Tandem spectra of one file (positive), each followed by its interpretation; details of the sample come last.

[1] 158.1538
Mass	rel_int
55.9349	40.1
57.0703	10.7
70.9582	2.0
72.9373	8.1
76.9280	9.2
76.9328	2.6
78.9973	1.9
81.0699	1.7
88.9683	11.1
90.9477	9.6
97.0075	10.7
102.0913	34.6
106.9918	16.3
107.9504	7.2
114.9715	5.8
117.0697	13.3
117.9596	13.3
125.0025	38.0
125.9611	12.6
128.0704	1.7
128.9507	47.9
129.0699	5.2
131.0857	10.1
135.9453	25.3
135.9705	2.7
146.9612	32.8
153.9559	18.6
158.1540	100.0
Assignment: Likely formula C9H19NO ([M+H]+, ion C9H20NO+). Much of the strong signal is not assigned to this ion. Retention time: 3.3 min.

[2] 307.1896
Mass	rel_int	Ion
67.0547	46.5	C5H7+
69.0703	50.0	C5H9+
79.0545	68.8	C6H7+
81.0700	96.2	C6H9+
87.0441	100.0	C4H7O2+
91.0540	88.6	C7H7+
93.0698	94.4	C7H9+
95.0855	56.8	C7H11+
105.0697	56.5	C8H9+
107.0857	65.6	C8H11+
109.0647	67.6	C7H9O+
109.1011	46.5	C8H13+
117.0698	47.4	C9H9+
119.0856	89.4	C9H11+
121.1007	54.2	C9H13+
129.0698	57.1	C10H9+
131.0857	58.2	C10H11+
133.1013	57.7	C10H13+
149.0960	54.2	C10H13O+
159.1162	46.9	C12H15+
160.9733	94.3
161.0960	54.6	C11H13O+
169.1014	45.6
173.0959	48.6	C12H13O+
187.1111	47.6	C13H15O+
277.0344	59.0
289.1787	90.9	C18H25O3+
307.1895	65.2	C18H27O4+ precursor
Assignment: Tentatively the lipid FA 18:5;O2 (C18H26O4, [M+H]+). (p = 0.55). Retention time: 3.1 min.

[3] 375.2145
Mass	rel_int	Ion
67.0545	7.2	C5H7+
69.0701	5.1	C5H9+
79.0543	5.3	C6H7+
81.0700	14.5	C6H9+
85.0650	3.9	C5H9O+
91.0542	6.0	C7H7+
93.0700	7.7	C7H9+
95.0855	13.8	C7H11+
97.0648	3.7	C6H9O+
105.0698	7.4	C8H9+
107.0855	5.9	C8H11+
109.0647	3.5	C7H9O+
109.1012	8.7	C8H13+
117.0699	4.5	C9H9+
119.0854	5.9	C9H11+
121.1011	5.0	C9H13+
131.0856	5.0	C10H11+
133.1011	5.4	C10H13+
135.1168	4.6	C10H15+
140.0375	9.0
145.1008	4.9	C11H13+
147.1170	6.2	C11H15+
183.1383	4.0	C11H19O2+
201.1481	5.9	C11H21O3+
223.1689	5.4	C14H23O2+
303.2307	10.2	C20H31O2+
357.2036	11.6
375.2144	100.0	C22H31O5+ precursor
Assignment: Composition C22H31O5+; not identified further. A better scan would help confirm this. (p = 0.92). Retention time: 3.3 min.

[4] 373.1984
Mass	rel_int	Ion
67.0545	4.7	C5H7+
69.0701	3.9	C5H9+
73.0286	7.3	C3H5O2+
79.0544	6.2	C6H7+
81.0700	8.5	C6H9+
89.0598	15.3
91.0543	5.8	C7H7+
93.0700	5.5	C7H9+
95.0490	3.4	C6H7O+
95.0856	5.2	C7H11+
97.0646	3.1	C6H9O+
105.0698	6.1	C8H9+
107.0490	3.1	C7H7O+
107.0854	2.9	C8H11+
117.0699	6.7	C9H9+
119.0855	4.4	C9H11+
121.0646	2.6	C8H9O+
121.1010	3.0	C9H13+
129.0704	4.0	C10H9+
131.0854	4.7	C10H11+
133.0856	8.9
133.1006	3.3	C10H13+
143.0853	3.5	C11H11+
145.1013	3.6	C11H13+
147.0807	3.5	C10H11O+
301.2134	3.5	C18H30NaO2+
355.1887	17.5	C20H28NaO4+
373.1988	100.0	C20H30NaO5+ precursor
Assignment: Best ion formula, uncertain: C20H30NaO5+. (p = 0.78). Retention time: 3.1 min.

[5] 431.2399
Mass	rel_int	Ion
67.0547	3.5	C5H7+
69.0700	4.0	C5H9+
71.0494	4.0	C4H7O+
72.0810	6.2
79.0547	2.8	C6H7+
81.0700	4.6	C6H9+
87.0442	4.4	C4H7O2+
89.0597	14.4
93.0699	4.8	C7H9+
95.0494	3.5	C6H7O+
95.0855	4.5	C7H11+
105.0698	6.7	C8H9+
109.0650	2.7	C7H9O+
119.0857	2.6	C9H11+
121.1013	2.9	C9H13+
131.0858	3.6	C10H11+
133.0860	9.8
135.1169	2.4	C10H15+
137.0591	3.7	C8H9O2+
140.1431	6.3
145.1018	2.5	C11H13+
147.0807	2.4	C10H11O+
177.1125	2.9
184.0736	2.8	C9H12O4+•
192.1376	4.9
225.1284	3.1	C16H17O+
395.2589	2.4
431.2411	100.0	C23H36NaO6+ precursor
Assignment: Best ion formula, uncertain: C23H36NaO6+. A better scan would help confirm this. (p = 0.77). Retention time: 3.3 min.

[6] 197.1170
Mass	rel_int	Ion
67.0548	13.4	C5H7+
71.0497	15.5	C4H7O+
73.0286	100.0	C3H5O2+
74.9311	20.5
79.0545	16.1	C6H7+
81.0336	25.3	C5H5O+
81.0702	21.5	C6H9+
85.0286	34.7	C4H5O2+
89.0598	35.7
90.0631	18.7
91.0542	20.1	C7H7+
93.0698	18.3	C7H9+
95.0857	28.7	C7H11+
105.0698	19.5	C8H9+
107.0491	33.4	C7H7O+
109.1013	13.5	C8H13+
113.9637	62.2
119.0855	50.1	C9H11+
121.0646	50.9	C8H9O+
123.0804	98.6	C8H11O+
131.9740	31.8
133.9682	14.8
137.0960	59.6	C9H13O+
147.0803	24.7	C10H11O+
149.9612	12.6
151.9789	13.9
155.0860	13.2
165.0912	67.6	C10H13O2+
Assignment: Tentatively the lipid FA 10:3;O methyl ester (C11H16O3, [M+H]+). (p = 0.55). Retention time: 3.0 min.

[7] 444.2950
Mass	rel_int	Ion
67.0546	29.0	C5H7+
69.0701	35.3	C5H9+
71.0858	28.5	C5H11+
73.0286	100.0	C3H5O2+
79.0544	41.3	C6H7+
81.0700	54.1	C6H9+
89.0597	80.7	C4H9O2+
91.0542	32.4	C7H7+
93.0699	48.7	C7H9+
95.0490	27.3	C6H7O+
95.0854	40.9	C7H11+
105.0697	35.4	C8H9+
107.0494	25.5	C7H7O+
107.0854	33.5	C8H11+
109.0648	27.9	C7H9O+
117.0699	40.0	C9H9+
119.0853	35.6	C9H11+
129.0546	44.2	C6H9O3+
131.0856	33.1	C10H11+
133.0650	27.3	C9H9O+
133.0859	37.2	C6H13O3+
133.1014	25.7	C10H13+
135.0798	33.4	C9H11O+
137.0594	27.1	C8H9O2+
143.0862	24.2	C11H11+
151.0759	25.8	C9H11O2+
184.0737	26.2	C9H12O4+•
404.1793	25.8
Assignment: Best ion formula, uncertain: C23H42NO7+. (p = 0.71). Retention time: 3.2 min.

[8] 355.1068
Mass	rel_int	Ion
67.0547	7.3	C5H7+
69.0702	6.8	C5H9+
73.0286	83.7	C3H5O2+
79.0544	8.6	C6H7+
81.0700	8.9	C6H9+
87.0441	8.2	C4H7O2+
89.0597	100.0	C4H9O2+
93.0699	9.3	C7H9+
95.0856	6.7	C7H11+
97.0648	6.6	C6H9O+
104.1070	9.2	C5H14NO+
105.0700	7.6	C8H9+
107.0856	7.5	C8H11+
109.0647	8.4	C7H9O+
119.0858	6.2	C9H11+
133.0859	50.3	C6H13O3+
133.1015	7.1	C10H13+
140.0375	6.6	C3H10NO3S+
140.1070	26.4	C8H14NO+
142.0331	13.0
143.0858	4.0	C11H11+
177.1120	8.9
184.0733	10.8	C9H12O4+•
243.0874	6.5	C12H11N4O2+
244.0948	7.4
257.1034	8.0	C13H13N4O2+
259.1191	39.7	C13H15N4O2+
305.0697	48.9	C13H13N4O3S+
Assignment: Likely formula C14H18N4O5S ([M+H]+, ion C14H19N4O5S+). A better scan would help confirm this. (p = 0.89). Retention time: 2.9 min.

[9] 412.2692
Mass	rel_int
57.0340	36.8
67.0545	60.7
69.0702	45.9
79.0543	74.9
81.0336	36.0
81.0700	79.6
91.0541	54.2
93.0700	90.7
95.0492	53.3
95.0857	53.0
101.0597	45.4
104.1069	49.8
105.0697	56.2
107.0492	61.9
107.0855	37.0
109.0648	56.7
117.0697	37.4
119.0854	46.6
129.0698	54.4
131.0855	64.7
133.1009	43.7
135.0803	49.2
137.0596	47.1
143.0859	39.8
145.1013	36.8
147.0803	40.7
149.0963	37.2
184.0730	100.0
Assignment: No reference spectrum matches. No confident formula. Small ions: 149.0963 C10H13O+, 145.1013 C11H13+, 143.0859 C11H11+, 133.1009 C10H13+, 131.0855 C10H11+, 129.0698 C10H9+, 119.0854 C9H11+, 117.0697 C9H9+, 109.0648 C7H9O+, 107.0855 C8H11+, 105.0697 C8H9+, 104.1069 C5H14NO+, 95.0857 C7H11+, 95.0492 C6H7O+, 93.0700 C7H9+, 91.0541 C7H7+, 81.0700 C6H9+, 81.0336 C5H5O+, 79.0543 C6H7+, 69.0702 C5H9+, 67.0545 C5H7+, 57.0340 C3H5O+. Retention time: 3.0 min.

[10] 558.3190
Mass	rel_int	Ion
60.0812	1.5
86.0965	15.2	C5H12N+
104.1070	20.1	C5H14NO+
124.9998	6.0	C2H6O4P+
184.0734	100.0	C5H15NO4P+
185.0767	3.4
540.3096	3.2
Assignment: Tentatively the lipid LPC 20:5;O (C28H48NO8P, [M+H]+). (p = 0.67). Retention time: 3.3 min.

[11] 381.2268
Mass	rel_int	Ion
67.0546	12.7	C5H7+
69.0702	16.1	C5H9+
79.0544	17.4	C6H7+
81.0699	23.5	C6H9+
91.0543	15.1	C7H7+
93.0700	27.6	C7H9+
95.0855	25.6	C7H11+
101.0598	18.8	C5H9O2+
105.0700	18.2	C8H9+
107.0854	14.8	C8H11+
109.0648	16.1	C7H9O+
109.1011	13.5	C8H13+
119.0857	14.1	C9H11+
121.0647	15.6	C8H9O+
129.0550	17.1	C6H9O3+
131.0856	18.6	C10H11+
133.1015	13.3	C10H13+
135.0802	16.2	C9H11O+
137.0594	13.4	C8H9O2+
137.0961	17.1	C9H13O+
140.0376	84.5
147.0807	21.8	C10H11O+
151.0753	16.9	C9H11O2+
165.0910	27.6	C10H13O2+
182.0495	17.1
250.1123	23.3
364.2153	13.2
381.2255	100.0	C21H33O6+ precursor
Assignment: Likely formula C21H32O6 ([M+H]+, ion C21H33O6+). (p = 0.75). Retention time: 3.0 min.

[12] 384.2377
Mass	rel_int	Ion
67.0546	41.4	C5H7+
69.0702	47.4	C5H9+
71.0858	30.8	C5H11+
79.0544	61.3	C6H7+
81.0337	31.6	C5H5O+
81.0700	83.2	C6H9+
91.0542	41.5	C7H7+
93.0699	66.0	C7H9+
95.0491	39.5	C6H7O+
95.0855	47.9	C7H11+
97.0649	51.1	C6H9O+
99.0807	35.2	C6H11O+
105.0700	59.8	C8H9+
107.0491	44.3	C7H7O+
107.0856	47.0	C8H11+
109.0648	47.0	C7H9O+
117.0697	39.1	C9H9+
119.0855	40.4	C9H11+
121.0647	36.5	C8H9O+
129.0699	34.0	C10H9+
131.0856	47.4	C10H11+
133.1012	35.7	C10H13+
135.0805	33.3	C9H11O+
137.0598	45.0	C8H9O2+
140.0375	100.0
143.0855	37.3	C11H11+
147.0806	31.3	C10H11O+
157.1013	31.1	C12H13+
Assignment: Likely formula C20H30O6 ([M+NH4]+, ion C20H34NO6+). (p = 0.97). Retention time: 3.0 min.

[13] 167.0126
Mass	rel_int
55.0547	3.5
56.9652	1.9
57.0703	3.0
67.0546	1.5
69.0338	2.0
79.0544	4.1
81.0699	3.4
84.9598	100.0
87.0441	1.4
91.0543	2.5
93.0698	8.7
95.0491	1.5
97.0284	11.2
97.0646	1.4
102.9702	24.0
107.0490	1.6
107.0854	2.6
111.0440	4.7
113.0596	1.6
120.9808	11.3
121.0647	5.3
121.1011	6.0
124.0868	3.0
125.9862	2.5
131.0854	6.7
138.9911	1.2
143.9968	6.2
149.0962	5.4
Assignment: Likely inorganic or metal-containing ion. (p = 0.80). Retention time: 3.1 min.

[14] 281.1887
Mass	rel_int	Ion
67.0545	13.6	C5H7+
71.0494	15.7	C4H7O+
79.0544	9.7	C6H7+
81.0700	17.9	C6H9+
87.0440	20.6
93.0699	13.6	C7H9+
95.0855	15.0	C7H11+
107.0855	16.8	C8H11+
119.0854	11.3	C9H11+
123.0804	17.9	C8H11O+
125.0961	9.8	C8H13O+
127.0753	9.8
133.1012	12.7	C10H13+
145.1008	10.7	C11H13+
157.1014	12.3	C12H13+
167.0855	10.5	C13H11+
169.1010	18.5	C13H13+
183.1165	11.4	C14H15+
197.1324	16.0	C15H17+
207.1164	9.3	C16H15+
211.1114	9.7	C15H15O+
215.0960	12.8
221.1333	11.8	C17H17+
241.0746	9.6
249.1842	23.7
259.0851	20.1
263.1797	27.6	C20H23+
281.1894	100.0	C20H25O+ precursor
Assignment: Best ion formula, uncertain: C20H25O+. (p = 0.68). Retention time: 3.1 min.

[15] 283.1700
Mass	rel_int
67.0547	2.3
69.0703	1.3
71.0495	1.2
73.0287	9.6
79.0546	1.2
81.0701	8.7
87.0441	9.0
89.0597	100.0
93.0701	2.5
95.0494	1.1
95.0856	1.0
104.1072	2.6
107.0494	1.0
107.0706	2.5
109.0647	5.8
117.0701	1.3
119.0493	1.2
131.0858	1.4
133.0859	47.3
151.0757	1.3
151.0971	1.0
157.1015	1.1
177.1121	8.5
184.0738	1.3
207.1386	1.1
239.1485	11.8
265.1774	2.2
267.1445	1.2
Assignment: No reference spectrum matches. No confident formula. Small ions: 89.0597 C4H9O2+, 87.0441 C4H7O2+, 81.0701 C6H9+, 73.0287 C3H5O2+. Retention time: 3.1 min.

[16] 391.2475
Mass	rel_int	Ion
57.0703	10.8	C4H9+
67.0545	10.6	C5H7+
69.0701	6.9	C5H9+
71.0858	19.3	C5H11+
79.0544	11.7	C6H7+
81.0699	14.6	C6H9+
91.0542	10.9	C7H7+
93.0699	14.9	C7H9+
95.0492	6.9	C6H7O+
95.0855	10.8	C7H11+
105.0700	12.8	C8H9+
107.0492	7.6	C7H7O+
107.0856	8.3	C8H11+
117.0697	9.3	C9H9+
119.0854	8.2	C9H11+
129.0548	10.9	C6H9O3+
131.0856	15.1	C10H11+
133.1011	7.2	C10H13+
143.0852	7.1	C11H11+
145.1011	8.0	C11H13+
149.0233	100.0	C8H5O3+
161.0963	6.9	C11H13O+
162.0197	13.3
164.0145	49.0
167.0341	8.8	C8H7O4+
169.1008	7.7	C13H13+
299.2008	10.0	C20H27O2+
391.2514	6.9	C23H35O5+ precursor
Assignment: Composition C23H35O5+; not identified further. A better scan would help confirm this. (p = 0.91). Retention time: 3.2 min.

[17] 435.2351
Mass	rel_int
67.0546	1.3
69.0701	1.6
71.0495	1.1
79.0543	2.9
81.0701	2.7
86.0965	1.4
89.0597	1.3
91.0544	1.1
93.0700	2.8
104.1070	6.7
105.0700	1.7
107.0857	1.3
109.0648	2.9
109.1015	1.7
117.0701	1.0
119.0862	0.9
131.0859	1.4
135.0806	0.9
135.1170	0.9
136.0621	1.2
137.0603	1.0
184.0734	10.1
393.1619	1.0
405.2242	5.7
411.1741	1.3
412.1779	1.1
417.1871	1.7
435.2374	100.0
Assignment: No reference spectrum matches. No confident formula. Mass differences fit CH2O to 405.2242. Small ions: 137.0603 C8H9O2+, 135.1170 C10H15+, 135.0806 C9H11O+, 131.0859 C10H11+, 119.0862 C9H11+, 117.0701 C9H9+, 109.1015 C8H13+, 109.0648 C7H9O+, 107.0857 C8H11+, 105.0700 C8H9+, 104.1070 C5H14NO+, 93.0700 C7H9+, 91.0544 C7H7+, 89.0597 C4H9O2+, 86.0965 C5H12N+, 81.0701 C6H9+, 79.0543 C6H7+, 71.0495 C4H7O+, 69.0701 C5H9+, 67.0546 C5H7+. Retention time: 3.1 min.

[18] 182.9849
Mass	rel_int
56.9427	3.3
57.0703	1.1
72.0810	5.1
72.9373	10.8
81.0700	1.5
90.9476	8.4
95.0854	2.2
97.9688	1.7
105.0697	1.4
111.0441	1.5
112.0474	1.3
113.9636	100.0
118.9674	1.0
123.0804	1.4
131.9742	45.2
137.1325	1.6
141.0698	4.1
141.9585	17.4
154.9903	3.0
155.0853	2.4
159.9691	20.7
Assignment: Likely inorganic or metal-containing ion. (p = 0.80). Retention time: 3.2 min.

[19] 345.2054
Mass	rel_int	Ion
67.0545	49.9	C5H7+
69.0701	55.3	C5H9+
79.0543	47.9	C6H7+
81.0700	100.0	C6H9+
91.0543	44.2	C7H7+
93.0699	52.7	C7H9+
95.0855	51.3	C7H11+
97.0648	34.5	C6H9O+
105.0699	55.4	C8H9+
107.0491	29.8	C7H7O+
107.0855	60.2	C8H11+
109.0647	44.3	C7H9O+
109.1012	48.4	C8H13+
117.0698	30.6	C9H9+
119.0855	40.3	C9H11+
121.1011	26.4	C9H13+
131.0854	36.9	C10H11+
133.1011	42.5	C10H13+
135.0802	26.8	C9H11O+
137.0596	40.4	C8H9O2+
140.0375	85.1
145.1011	37.8	C11H13+
149.0961	25.2	C10H13O+
152.0567	24.2
155.1066	28.6	C9H15O2+
159.1166	33.3	C12H15+
173.1172	75.4	C9H17O3+
275.2000	44.8	C18H27O2+
Assignment: Likely formula C21H28O4 ([M+H]+, ion C21H29O4+). (p = 0.72). Retention time: 2.9 min.

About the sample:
Source given for the study: environmental samples
MS platform: Q Exactive
Preparation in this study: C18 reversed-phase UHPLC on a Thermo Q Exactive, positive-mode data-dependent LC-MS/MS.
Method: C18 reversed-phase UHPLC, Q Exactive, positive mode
Title: EMP 500 Metabolomics
Keywords: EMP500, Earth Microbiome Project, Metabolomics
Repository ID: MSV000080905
